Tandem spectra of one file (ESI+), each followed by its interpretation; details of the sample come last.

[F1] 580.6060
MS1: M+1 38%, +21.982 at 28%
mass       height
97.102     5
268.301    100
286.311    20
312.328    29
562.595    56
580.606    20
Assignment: Ion C38H78NO2+, likely [M+H]+ of C38H77NO2; structure open. RT 825 s. Collision energy 25.

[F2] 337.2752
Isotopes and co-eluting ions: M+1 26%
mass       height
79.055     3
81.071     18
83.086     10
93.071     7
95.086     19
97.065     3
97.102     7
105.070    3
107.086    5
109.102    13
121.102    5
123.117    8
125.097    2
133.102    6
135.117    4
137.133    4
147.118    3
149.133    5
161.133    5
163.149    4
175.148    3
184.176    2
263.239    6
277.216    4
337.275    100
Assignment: Ion C21H37O3+, likely [M+H-H2O]+ of C21H38O4; structure open. RT 824 s. Collision energy 25.
Assigned peaks: 79.055: C6H7+ | 81.071: C6H9+ | 83.086: C6H11+ | 93.071: C7H9+ | 95.086: C7H11+ | 97.065: C6H9O+ | 97.102: C7H13+ | 105.070: C8H9+ | 107.086: C8H11+ | 109.102: C8H13+ | 123.117: C9H15+ | 125.097: C8H13O+ | 133.102: C10H13+ | 135.117: C10H15+ | 137.133: C10H17+ | 147.118: C11H15+ loss of C10H22O3 | 149.133: C11H17+ loss of C10H20O3 | 163.149: C12H19+ loss of C9H18O3 | 263.239: C18H31O+ loss of C3H6O2 | 337.275: precursor

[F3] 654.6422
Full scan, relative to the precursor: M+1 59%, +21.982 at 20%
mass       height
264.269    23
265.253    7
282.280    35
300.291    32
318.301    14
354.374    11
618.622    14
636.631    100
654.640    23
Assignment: The ion is C41H84NO4+. RT 830 s. Collision energy 25.

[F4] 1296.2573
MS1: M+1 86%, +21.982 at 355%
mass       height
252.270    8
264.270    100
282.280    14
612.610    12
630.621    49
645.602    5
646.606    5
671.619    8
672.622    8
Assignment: The ion is C84H163N2O6+. RT 828 s. Collision energy 25.

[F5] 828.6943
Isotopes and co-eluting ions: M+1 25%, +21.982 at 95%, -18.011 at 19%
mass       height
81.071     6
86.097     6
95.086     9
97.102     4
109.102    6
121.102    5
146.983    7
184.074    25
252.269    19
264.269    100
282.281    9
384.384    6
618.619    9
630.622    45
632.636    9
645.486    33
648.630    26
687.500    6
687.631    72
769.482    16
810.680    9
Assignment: The ion is C48H94NO9+. RT 820 s. Collision energy 25.

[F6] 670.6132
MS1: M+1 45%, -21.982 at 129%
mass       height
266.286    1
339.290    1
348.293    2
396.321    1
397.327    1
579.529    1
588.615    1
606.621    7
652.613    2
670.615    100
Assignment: Tentatively the lipid Cer 42:2;O2 (C42H81NO3, [M+Na]+). This ion alone may not settle the call. RT 819 s. Collision energy 25.
Assigned peaks: 266.286: C18H36N+ | 339.290: C19H40NaO3+ | 348.293: C22H38NO2+ | 606.621: C40H80NO2+ loss of C2HNaO | 670.615: precursor

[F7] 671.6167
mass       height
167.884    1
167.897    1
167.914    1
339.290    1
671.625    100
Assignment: Likely inorganic or metal-containing ion. The spectrum may be mixed. RT 823 s. Collision energy 25.

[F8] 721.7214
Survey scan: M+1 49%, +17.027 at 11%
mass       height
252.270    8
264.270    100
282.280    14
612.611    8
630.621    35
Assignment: Ion formula probably C46H93N2O3+. RT 827 s. Collision energy 25.

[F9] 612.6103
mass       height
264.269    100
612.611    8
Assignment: Ion formula probably C42H78NO+. This ion alone may not settle the call. The spectrum may be mixed. RT 828 s. Collision energy 25.

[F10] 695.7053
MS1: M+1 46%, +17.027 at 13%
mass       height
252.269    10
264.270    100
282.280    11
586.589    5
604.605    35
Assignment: Ion formula probably C44H91N2O3+. RT 832 s. Collision energy 25.

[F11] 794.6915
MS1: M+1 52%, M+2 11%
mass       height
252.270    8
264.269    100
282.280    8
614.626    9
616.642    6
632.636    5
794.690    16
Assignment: The ion is C48H92NO7+. RT 835 s. Collision energy 25.

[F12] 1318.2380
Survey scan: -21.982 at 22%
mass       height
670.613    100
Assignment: The ion is C84H162N2NaO6+. This ion alone may not settle the call. Much of the strong signal is not assigned to this ion. RT 828 s. Collision energy 25.

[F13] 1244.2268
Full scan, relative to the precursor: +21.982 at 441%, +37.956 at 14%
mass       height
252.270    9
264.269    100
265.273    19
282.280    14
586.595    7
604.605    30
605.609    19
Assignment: Ion formula probably C80H159N2O6+. This ion alone may not settle the call. RT 833 s. Collision energy 25.

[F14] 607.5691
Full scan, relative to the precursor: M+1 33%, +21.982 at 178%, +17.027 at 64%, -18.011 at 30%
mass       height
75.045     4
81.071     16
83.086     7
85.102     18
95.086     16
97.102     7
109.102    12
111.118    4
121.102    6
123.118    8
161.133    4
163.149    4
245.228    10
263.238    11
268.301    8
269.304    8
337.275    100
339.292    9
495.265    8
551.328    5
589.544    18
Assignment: The ion is C39H75O4+. RT 821 s. Collision energy 25.

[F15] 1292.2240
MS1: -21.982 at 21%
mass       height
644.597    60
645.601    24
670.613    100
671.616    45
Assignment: Ion formula probably C84H159N2O6+. This ion alone may not settle the call. Much of the strong signal is not assigned to this ion. RT 830 s. Collision energy 25.

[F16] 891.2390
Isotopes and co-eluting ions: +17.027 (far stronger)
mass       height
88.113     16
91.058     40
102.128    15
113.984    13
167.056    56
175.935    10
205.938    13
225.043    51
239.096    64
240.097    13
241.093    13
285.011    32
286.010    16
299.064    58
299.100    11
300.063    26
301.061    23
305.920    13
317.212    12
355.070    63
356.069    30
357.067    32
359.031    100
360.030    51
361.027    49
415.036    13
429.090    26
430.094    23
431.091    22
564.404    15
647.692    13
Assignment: Likely siloxane background ion. RT 836 s. Collision energy 25.

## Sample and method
Acquired on: Thermo Q Exactive Plus Orbitrap
Study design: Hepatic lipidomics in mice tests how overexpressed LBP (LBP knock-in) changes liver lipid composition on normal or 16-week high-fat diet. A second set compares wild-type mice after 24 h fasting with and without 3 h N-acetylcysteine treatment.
Method: positive mode, reversed phase C18
Run type: pooled QC
Run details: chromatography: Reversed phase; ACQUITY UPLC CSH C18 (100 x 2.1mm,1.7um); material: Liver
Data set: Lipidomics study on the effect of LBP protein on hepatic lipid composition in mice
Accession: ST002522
